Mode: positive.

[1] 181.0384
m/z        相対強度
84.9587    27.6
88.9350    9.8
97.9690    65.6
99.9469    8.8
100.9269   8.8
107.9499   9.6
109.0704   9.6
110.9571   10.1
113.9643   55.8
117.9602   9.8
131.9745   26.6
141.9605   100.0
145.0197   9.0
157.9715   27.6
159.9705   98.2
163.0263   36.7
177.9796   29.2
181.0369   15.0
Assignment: Likely inorganic or metal-containing ion. (p = 0.80). Retention time: 79 s.

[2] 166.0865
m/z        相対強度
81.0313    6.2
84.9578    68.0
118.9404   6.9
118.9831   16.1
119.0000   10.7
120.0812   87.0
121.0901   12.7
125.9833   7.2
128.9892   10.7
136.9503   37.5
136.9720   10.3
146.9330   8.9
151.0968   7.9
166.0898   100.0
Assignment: Losses from the precursor: CH2O2 to 120.0812. No formula scored well. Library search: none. Retention time: 81 s.

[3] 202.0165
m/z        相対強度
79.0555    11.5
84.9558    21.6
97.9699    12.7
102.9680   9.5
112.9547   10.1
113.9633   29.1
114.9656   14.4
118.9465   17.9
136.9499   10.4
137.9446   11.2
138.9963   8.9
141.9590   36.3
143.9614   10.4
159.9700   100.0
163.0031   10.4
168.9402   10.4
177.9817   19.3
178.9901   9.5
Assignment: Ion formula probably C7H8NO4S+. This scan alone may not settle the call. Retention time: 81 s.

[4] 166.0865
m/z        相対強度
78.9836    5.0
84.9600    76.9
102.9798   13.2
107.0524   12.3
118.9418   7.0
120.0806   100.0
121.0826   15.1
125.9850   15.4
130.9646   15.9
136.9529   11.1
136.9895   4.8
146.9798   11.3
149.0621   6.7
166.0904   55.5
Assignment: Losses from the precursor: CH2O2 to 120.0806. No formula scored well. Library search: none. Retention time: 82 s.

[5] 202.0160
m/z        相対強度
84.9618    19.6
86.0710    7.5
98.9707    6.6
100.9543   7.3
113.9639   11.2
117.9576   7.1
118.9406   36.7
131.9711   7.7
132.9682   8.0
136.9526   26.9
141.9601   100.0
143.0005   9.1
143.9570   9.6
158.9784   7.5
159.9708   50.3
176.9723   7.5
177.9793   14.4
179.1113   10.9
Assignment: Likely inorganic or metal-containing ion. (p = 0.65). Retention time: 82 s.

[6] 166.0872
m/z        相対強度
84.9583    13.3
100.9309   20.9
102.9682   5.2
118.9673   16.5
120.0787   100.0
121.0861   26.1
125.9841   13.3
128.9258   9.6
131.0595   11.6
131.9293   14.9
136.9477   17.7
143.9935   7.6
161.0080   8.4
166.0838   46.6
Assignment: Composition C9H12NO2+; not identified further. This scan alone may not settle the call. Retention time: 83 s.

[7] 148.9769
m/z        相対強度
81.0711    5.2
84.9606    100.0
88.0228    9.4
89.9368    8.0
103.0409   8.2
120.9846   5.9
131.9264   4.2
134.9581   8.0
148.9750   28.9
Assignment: Likely inorganic or metal-containing ion. (p = 0.80). Retention time: 83 s.

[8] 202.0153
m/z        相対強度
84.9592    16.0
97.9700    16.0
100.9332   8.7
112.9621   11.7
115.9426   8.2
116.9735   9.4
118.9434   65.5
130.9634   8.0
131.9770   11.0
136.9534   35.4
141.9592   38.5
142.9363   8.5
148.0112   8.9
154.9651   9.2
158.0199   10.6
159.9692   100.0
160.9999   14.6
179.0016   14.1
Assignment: Likely inorganic or metal-containing ion. (p = 0.65). Retention time: 84 s.

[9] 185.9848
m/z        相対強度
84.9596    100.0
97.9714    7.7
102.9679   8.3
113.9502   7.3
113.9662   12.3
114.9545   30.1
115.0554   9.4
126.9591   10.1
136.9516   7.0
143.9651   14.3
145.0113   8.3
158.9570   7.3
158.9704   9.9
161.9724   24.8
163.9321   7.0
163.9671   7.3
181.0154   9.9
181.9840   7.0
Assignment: Likely inorganic or metal-containing ion. (p = 0.65). Retention time: 87 s.

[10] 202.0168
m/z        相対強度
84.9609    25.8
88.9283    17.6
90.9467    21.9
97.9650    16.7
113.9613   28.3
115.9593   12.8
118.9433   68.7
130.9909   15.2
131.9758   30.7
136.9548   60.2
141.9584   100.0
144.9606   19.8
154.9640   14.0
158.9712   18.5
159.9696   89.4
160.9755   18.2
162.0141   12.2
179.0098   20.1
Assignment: Likely inorganic or metal-containing ion. (p = 0.65). Retention time: 90 s.

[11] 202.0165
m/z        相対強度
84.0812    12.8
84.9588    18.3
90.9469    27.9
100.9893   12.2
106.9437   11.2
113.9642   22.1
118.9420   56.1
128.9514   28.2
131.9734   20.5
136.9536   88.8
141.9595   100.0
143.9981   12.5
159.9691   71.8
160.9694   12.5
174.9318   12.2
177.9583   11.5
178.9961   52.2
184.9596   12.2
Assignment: Likely inorganic or metal-containing ion. (p = 0.65). Retention time: 91 s.

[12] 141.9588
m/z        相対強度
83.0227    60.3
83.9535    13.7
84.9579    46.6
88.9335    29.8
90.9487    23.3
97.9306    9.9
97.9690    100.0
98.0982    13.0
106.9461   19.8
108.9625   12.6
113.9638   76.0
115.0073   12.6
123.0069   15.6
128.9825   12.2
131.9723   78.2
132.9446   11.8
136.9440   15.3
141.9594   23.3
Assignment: Likely inorganic or metal-containing ion. (p = 0.80). Retention time: 92 s.

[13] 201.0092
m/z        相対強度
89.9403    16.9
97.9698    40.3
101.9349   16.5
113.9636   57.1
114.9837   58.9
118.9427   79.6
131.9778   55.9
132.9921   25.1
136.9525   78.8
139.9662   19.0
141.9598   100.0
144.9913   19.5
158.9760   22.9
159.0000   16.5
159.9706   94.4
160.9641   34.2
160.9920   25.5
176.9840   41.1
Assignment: Likely inorganic or metal-containing ion. (p = 0.65). Retention time: 92 s.

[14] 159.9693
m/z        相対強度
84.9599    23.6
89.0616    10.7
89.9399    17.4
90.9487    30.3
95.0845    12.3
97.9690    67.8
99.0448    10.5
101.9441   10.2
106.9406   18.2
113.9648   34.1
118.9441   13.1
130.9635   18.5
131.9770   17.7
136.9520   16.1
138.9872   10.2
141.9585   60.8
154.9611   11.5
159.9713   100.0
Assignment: Ion formula probably C4H2NO4S+. This scan alone may not settle the call. Retention time: 93 s.

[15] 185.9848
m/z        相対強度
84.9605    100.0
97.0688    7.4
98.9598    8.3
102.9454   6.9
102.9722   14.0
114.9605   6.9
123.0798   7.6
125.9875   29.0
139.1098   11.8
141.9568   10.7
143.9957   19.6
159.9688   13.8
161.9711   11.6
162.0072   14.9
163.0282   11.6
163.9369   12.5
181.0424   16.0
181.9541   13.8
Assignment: Likely inorganic or metal-containing ion. (p = 0.65). Retention time: 93 s.

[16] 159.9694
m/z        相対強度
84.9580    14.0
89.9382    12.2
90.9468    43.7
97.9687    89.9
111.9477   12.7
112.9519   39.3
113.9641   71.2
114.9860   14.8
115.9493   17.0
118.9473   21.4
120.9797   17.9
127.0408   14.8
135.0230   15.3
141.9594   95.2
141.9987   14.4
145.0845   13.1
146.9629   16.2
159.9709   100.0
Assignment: Likely inorganic or metal-containing ion. (p = 0.80). Retention time: 95 s.

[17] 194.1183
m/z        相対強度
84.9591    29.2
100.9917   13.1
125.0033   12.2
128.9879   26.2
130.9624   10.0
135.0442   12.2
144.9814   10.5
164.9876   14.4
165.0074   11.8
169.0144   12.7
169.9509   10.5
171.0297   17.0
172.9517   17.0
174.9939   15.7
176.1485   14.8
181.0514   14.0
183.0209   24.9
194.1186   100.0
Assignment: Ion formula probably C11H16NO2+. This scan alone may not settle the call. Much of the strong signal is not assigned to this ion. Retention time: 96 s.

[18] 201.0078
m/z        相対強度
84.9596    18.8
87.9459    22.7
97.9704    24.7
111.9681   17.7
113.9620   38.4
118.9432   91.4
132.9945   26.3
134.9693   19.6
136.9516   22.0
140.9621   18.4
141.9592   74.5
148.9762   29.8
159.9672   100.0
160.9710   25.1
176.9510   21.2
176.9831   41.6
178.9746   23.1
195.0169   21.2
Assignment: Likely inorganic or metal-containing ion. (p = 0.65). Retention time: 99 s.

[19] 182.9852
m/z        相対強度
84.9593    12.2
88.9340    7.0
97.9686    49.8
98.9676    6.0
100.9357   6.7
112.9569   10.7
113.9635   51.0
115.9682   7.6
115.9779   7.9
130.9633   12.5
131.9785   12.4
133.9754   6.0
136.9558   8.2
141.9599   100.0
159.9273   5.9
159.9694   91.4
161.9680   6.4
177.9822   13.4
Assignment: Likely inorganic or metal-containing ion. (p = 0.80). Retention time: 101 s.

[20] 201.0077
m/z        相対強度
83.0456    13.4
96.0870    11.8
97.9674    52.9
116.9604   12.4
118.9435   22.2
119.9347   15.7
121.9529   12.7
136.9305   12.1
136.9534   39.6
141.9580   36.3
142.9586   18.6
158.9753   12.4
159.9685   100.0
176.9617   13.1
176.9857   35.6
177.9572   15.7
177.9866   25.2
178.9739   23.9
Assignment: Likely inorganic or metal-containing ion. (p = 0.65). Retention time: 101 s.

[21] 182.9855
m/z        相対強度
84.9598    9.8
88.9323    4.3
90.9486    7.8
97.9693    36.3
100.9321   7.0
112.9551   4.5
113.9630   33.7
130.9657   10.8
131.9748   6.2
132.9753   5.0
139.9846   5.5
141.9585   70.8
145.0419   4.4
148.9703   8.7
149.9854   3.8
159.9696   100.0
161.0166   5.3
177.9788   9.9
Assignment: Likely inorganic or metal-containing ion. (p = 0.80). Retention time: 102 s.

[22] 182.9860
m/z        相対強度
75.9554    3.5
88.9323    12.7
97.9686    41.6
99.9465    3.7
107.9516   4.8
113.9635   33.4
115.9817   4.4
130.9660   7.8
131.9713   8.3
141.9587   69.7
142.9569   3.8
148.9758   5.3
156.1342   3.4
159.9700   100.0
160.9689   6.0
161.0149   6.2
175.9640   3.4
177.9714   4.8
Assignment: Likely inorganic or metal-containing ion. (p = 0.80). Retention time: 103 s.

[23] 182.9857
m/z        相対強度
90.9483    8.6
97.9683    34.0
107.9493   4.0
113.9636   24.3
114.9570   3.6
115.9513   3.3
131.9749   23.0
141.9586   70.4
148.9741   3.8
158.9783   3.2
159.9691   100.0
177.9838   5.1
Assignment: Likely inorganic or metal-containing ion. (p = 0.80). Retention time: 104 s.

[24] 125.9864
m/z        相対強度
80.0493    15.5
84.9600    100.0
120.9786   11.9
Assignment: Reads as calcium adduct ion (CaC3H4NO2+). This scan alone may not settle the call. (p = 0.88). Retention time: 106 s.

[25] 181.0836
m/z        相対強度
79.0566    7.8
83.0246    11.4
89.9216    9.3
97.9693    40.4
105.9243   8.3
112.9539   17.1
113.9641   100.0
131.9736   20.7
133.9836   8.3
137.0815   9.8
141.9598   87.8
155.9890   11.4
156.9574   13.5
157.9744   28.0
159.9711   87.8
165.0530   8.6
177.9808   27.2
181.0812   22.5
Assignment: Likely inorganic or metal-containing ion. (p = 0.80). Retention time: 110 s.

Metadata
Organism or sample type: Homo sapiens
Mass spectrometer: maXis 4G
Preparation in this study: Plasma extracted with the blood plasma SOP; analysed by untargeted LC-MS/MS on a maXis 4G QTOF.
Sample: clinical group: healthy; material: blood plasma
Title: Nobel twin study blood plasma
Accession: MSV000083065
